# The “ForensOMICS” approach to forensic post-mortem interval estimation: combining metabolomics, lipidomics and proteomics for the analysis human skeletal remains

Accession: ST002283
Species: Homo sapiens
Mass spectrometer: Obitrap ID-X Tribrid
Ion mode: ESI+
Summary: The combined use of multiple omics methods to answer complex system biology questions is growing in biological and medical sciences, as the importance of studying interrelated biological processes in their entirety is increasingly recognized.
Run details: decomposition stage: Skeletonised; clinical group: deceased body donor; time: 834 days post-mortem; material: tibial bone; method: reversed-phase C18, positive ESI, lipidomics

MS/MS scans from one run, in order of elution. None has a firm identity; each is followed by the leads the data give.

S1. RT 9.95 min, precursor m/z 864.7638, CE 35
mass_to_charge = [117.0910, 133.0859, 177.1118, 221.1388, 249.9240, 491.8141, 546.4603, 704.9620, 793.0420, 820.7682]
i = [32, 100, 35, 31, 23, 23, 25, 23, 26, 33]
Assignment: Ion formula probably C53H102NO7+. This spectrum alone may not be enough to confirm it. Confidence 0.71.
Fragment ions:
- 117.0910 C6H13O2+

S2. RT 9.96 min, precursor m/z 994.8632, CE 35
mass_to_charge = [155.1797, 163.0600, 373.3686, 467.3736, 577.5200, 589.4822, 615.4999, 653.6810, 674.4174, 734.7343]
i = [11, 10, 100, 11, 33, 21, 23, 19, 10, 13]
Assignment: Fragments with one fitting formula: 163.0600 C6H11O5+, 155.1797 C11H23+. Formula: undetermined. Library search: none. The spectrum may be mixed.

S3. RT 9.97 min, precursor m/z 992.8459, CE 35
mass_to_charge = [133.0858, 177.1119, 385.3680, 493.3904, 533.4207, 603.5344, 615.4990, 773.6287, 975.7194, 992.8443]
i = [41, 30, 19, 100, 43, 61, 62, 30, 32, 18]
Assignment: Formula: undetermined. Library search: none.

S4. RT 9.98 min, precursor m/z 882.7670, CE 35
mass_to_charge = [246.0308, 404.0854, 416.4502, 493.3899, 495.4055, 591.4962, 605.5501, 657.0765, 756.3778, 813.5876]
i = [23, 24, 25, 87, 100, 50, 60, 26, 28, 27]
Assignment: Formula: undetermined. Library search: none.

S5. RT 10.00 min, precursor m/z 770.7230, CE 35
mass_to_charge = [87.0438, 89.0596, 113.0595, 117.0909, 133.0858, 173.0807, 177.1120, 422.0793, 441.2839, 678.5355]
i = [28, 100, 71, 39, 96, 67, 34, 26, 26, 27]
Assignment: Fragments with one fitting formula: 173.0807 C8H13O4+, 117.0909 C6H13O2+, 113.0595 C6H9O2+, 89.0596 C4H9O2+, 87.0438 C4H7O2+. Formula: undetermined. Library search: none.

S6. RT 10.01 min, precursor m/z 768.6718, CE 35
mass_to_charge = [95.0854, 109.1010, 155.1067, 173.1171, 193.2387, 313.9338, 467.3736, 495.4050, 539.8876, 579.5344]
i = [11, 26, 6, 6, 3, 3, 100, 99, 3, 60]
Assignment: Ion formula probably C46H90NO7+.
Fragment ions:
- 579.5344 C37H71O4+
- 495.4050 C30H55O5+
- 467.3736 C28H51O5+
- 173.1171 C9H17O3+
- 155.1067 C9H15O2+
- 109.1010 C8H13+
- 95.0854 C7H11+

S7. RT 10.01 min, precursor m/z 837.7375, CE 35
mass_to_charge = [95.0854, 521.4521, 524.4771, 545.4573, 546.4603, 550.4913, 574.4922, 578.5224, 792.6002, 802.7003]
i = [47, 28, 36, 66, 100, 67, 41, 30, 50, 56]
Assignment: Ion formula probably C55H97O5+. This scan alone may not settle the call.

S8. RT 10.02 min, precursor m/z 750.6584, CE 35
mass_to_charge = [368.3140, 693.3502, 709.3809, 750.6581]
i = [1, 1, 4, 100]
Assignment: Ion formula probably C44H89NNaO6+. Another ion of the same compound would help confirm this.

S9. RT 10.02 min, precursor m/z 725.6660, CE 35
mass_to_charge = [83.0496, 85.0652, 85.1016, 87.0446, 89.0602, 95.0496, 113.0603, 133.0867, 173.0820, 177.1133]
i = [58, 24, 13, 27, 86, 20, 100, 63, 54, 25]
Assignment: Fragments with one fitting formula: 173.0820 C9H9N4+, 95.0496 C6H7O+, 89.0602 C4H9O2+, 87.0446 C4H7O2+, 85.1016 C6H13+, 85.0652 C5H9O+, 83.0496 C5H7O+. Formula: undetermined. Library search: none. The spectrum may be mixed.

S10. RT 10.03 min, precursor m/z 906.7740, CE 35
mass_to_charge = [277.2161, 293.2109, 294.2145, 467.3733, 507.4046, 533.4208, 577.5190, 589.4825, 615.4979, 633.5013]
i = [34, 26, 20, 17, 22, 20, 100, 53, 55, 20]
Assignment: Ion formula probably C55H104NO8+.
Fragment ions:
- 589.4825 C37H65O5+
- 577.5190 C37H69O4+
- 533.4208 C33H57O5+
- 507.4046 C31H55O5+
- 467.3733 C28H51O5+
- 293.2109 C18H29O3+
- 277.2161 C18H29O2+

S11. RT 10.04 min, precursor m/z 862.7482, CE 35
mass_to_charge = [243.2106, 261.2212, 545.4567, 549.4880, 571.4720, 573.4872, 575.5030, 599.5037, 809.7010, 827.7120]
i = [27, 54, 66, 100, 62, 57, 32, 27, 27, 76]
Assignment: C53H100NO7+; most likely C53H96O7 as [M+NH4]+. No structure assigned. Class: Glycerolipids. Confidence 0.97.
Fragment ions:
- 827.7120 C53H95O6+ (loss of H2O + NH3)
- 809.7010 C53H93O5+ (loss of 2 H2O + NH3)
- 575.5030 C37H67O4+
- 573.4872 C37H65O4+
- 549.4880 C35H65O4+
- 545.4567 C35H61O4+
- 261.2212 C18H29O+
- 243.2106 C18H27+

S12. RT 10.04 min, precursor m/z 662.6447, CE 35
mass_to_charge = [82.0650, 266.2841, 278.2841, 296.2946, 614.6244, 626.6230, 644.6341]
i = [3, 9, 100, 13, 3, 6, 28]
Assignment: Tentatively the lipid Cer 43:2;O2 (C43H83NO3, [M+H]+). Confidence 0.52.
Fragment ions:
- 644.6341 C43H82NO2+ (loss of H2O)
- 626.6230 C43H80NO+ (loss of 2 H2O)
- 296.2946 C19H38NO+
- 278.2841 C19H36N+
- 266.2841 C18H36N+

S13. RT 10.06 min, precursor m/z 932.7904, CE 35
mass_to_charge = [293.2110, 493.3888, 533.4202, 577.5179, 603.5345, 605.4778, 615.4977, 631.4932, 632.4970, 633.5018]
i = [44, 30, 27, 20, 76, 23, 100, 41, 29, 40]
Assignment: C57H106NO8+; most likely C57H102O8 as [M+NH4]+. No structure assigned. Class: Glycerolipids. Confidence 0.86.
Fragment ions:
- 631.4932 C39H67O6+
- 615.4977 C39H67O5+
- 605.4778 C37H65O6+
- 603.5345 C39H71O4+
- 577.5179 C37H69O4+
- 533.4202 C33H57O5+
- 493.3888 C30H53O5+
- 293.2110 C18H29O3+

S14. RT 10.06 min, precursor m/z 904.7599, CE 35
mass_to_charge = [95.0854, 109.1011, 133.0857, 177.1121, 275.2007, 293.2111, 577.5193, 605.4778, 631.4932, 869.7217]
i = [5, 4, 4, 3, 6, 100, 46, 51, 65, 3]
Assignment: Ion formula probably C55H102NO8+.
Fragment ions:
- 631.4932 C39H67O6+
- 605.4778 C37H65O6+
- 577.5193 C37H69O4+
- 293.2111 C18H29O3+
- 275.2007 C18H27O2+
- 95.0854 C7H11+

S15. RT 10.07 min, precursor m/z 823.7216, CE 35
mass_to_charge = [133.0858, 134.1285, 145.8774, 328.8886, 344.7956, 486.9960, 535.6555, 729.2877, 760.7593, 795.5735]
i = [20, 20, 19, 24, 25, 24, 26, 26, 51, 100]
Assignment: Ion formula probably C50H96NO7+. The selected precursor is its M+1 isotope peak.

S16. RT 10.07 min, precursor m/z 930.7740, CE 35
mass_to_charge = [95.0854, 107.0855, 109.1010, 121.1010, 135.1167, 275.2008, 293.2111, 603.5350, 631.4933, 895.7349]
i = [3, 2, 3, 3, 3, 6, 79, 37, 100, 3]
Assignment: C57H104NO8+; most likely C57H100O8 as [M+NH4]+. No structure assigned. Class: Glycerolipids. Confidence 0.98.
Fragment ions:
- 631.4933 C39H67O6+
- 603.5350 C39H71O4+
- 293.2111 C18H29O3+
- 275.2008 C18H27O2+

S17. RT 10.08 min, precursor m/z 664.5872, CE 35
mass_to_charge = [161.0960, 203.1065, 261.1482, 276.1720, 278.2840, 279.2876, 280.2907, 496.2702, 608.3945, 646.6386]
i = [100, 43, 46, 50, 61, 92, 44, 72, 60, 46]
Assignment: Formula: undetermined. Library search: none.

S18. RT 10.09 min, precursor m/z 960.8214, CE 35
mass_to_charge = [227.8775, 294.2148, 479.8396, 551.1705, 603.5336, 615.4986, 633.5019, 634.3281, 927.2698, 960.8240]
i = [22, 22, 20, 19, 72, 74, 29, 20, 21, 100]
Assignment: Ion formula probably C59H110NO8+. This scan alone may not settle the call.

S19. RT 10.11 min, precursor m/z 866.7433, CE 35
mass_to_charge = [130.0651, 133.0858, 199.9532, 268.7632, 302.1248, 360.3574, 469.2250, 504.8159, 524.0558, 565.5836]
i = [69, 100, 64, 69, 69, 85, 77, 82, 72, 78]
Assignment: Ion formula probably C52H100NO8+. This scan alone may not settle the call.

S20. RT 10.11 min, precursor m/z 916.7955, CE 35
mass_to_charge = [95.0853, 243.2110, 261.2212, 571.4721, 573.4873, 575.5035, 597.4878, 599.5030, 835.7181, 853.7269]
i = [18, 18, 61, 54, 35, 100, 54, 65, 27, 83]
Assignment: C57H106NO7+; most likely C57H102O7 as [M+NH4]+. No structure assigned. Class: Glycerolipids. Confidence 0.87.
Fragment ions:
- 853.7269 C55H97O6+ (loss of C2H9NO)
- 835.7181 C55H95O5+ (loss of C2H11NO2)
- 599.5030 C39H67O4+
- 575.5035 C37H67O4+
- 573.4873 C37H65O4+
- 571.4721 C37H63O4+
- 261.2212 C18H29O+
- 243.2110 C18H27+
- 95.0853 C7H11+

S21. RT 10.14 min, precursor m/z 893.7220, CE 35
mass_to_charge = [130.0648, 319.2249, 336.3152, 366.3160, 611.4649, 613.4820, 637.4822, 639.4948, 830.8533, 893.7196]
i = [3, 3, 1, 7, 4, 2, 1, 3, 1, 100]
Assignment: Ion formula probably C55H98NaO7+. This scan alone may not settle the call.

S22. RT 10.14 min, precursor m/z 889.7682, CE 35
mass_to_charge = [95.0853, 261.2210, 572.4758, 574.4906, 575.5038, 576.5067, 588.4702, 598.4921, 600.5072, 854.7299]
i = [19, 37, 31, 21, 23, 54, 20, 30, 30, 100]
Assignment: The ion is C55H102NO7+. The selected precursor is its M+1 isotope peak.

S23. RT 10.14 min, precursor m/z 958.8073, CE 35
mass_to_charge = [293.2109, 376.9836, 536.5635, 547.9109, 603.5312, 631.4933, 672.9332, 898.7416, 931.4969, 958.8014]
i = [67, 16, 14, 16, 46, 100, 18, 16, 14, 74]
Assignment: Ion formula probably C59H108NO8+. This scan alone may not settle the call.

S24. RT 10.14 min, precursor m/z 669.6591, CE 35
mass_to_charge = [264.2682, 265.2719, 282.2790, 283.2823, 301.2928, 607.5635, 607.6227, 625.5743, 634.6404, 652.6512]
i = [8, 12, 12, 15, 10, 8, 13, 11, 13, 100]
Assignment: The ion is C42H86NO4+. The selected precursor is its M+1 isotope peak.

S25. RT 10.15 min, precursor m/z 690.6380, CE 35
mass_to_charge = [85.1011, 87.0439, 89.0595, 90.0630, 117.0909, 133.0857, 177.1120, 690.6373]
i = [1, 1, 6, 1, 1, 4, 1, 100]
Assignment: Probably Cer 42:0;O3, C42H85NO4, as [M+Na]+. Another ion of the same compound would help confirm this. Confidence 0.81. The spectrum may be mixed.
Fragment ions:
- 690.6373 precursor
- 117.0909 C6H13O2+
- 87.0439 C4H7O2+
- 85.1011 C6H13+

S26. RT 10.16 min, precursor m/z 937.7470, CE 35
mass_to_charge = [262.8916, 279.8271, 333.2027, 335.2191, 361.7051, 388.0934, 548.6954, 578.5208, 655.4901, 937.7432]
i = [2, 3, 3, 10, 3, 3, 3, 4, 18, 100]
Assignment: Ion formula probably C57H102NaO8+.
Fragment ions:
- 937.7432 precursor
- 335.2191 C18H32NaO4+
- 333.2027 C18H30NaO4+

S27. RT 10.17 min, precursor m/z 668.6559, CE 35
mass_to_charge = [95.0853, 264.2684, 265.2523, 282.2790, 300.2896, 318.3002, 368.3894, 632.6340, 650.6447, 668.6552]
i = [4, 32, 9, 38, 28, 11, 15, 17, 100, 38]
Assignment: Probably Cer 42:0;O3, C42H85NO4, as [M+H]+. Confidence 0.72.
Fragment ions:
- 668.6552 precursor
- 650.6447 C42H84NO3+ (loss of H2O)
- 632.6340 C42H82NO2+ (loss of 2 H2O)
- 368.3894 C24H50NO+
- 318.3002 C18H40NO3+
- 300.2896 C18H38NO2+
- 282.2790 C18H36NO+
- 265.2523 C18H33O+
- 264.2684 C18H34N+
- 95.0853 C7H11+

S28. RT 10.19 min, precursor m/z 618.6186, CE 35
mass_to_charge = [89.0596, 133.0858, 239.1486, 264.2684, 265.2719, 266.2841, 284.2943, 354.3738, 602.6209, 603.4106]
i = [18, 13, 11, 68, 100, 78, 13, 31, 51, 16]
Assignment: Ion formula probably C41H80NO2+. Confidence 0.59.
Fragment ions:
- 354.3738 C23H48NO+
- 284.2943 C18H38NO+
- 266.2841 C18H36N+
- 264.2684 C18H34N+

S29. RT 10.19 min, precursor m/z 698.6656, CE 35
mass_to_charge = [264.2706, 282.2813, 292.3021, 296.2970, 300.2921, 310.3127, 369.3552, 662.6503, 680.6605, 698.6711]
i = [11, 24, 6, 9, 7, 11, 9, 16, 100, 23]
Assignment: Ion formula probably C43H88NO5+. This scan alone may not settle the call.

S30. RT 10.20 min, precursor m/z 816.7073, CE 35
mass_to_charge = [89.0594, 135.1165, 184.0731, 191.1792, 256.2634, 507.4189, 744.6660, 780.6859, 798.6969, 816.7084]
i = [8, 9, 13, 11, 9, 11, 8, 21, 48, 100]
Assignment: Ion formula probably C51H94NO6+. Confidence 0.72.
Fragment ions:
- 816.7084 precursor
- 798.6969 C51H92NO5+ (loss of H2O)
- 780.6859 C51H90NO4+ (loss of 2 H2O)
- 744.6660 C51H86NO2+ (loss of H8O4)
- 256.2634 C16H34NO+
- 191.1792 C14H23+
- 184.0731 C9H12O4+•
- 135.1165 C10H15+

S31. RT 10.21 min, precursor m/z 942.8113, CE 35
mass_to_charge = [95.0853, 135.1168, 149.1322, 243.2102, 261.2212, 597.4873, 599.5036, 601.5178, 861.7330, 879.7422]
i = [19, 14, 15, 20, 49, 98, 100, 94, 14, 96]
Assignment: C59H108NO7+; most likely C59H104O7 as [M+NH4]+. No structure assigned. Confidence 0.80.
Fragment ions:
- 879.7422 C57H99O6+ (loss of C2H9NO)
- 861.7330 C57H97O5+ (loss of C2H11NO2)
- 601.5178 C39H69O4+
- 599.5036 C39H67O4+
- 597.4873 C39H65O4+
- 261.2212 C18H29O+
- 243.2102 C18H27+
- 149.1322 C11H17+
- 135.1168 C10H15+
- 95.0853 C7H11+

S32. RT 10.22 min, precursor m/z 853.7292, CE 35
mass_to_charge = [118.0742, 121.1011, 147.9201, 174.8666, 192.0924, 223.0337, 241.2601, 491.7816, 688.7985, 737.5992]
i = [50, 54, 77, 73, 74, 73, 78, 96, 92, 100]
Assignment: Ion formula probably C55H97O6+. This scan alone may not settle the call. Some main peaks are unassigned, so the spectrum may be mixed.

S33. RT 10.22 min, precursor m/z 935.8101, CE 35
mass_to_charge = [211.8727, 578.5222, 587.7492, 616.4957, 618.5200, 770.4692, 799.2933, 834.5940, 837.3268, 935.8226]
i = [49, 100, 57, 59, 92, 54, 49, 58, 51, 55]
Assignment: Ion formula probably C61H107O6+. This scan alone may not settle the call.

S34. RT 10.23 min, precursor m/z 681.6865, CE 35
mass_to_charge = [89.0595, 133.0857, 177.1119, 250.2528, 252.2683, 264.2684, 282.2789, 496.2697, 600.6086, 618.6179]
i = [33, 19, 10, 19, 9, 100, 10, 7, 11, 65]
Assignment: Probably Cer 43:1;O2, C43H85NO3, as [M+NH4]+. Confidence 0.83. The spectrum may be mixed.
Fragment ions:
- 618.6179 C41H80NO2+ (loss of C2H9NO)
- 600.6086 C41H78NO+ (loss of C2H11NO2)
- 282.2789 C18H36NO+
- 264.2684 C18H34N+
- 252.2683 C17H34N+
- 250.2528 C17H32N+
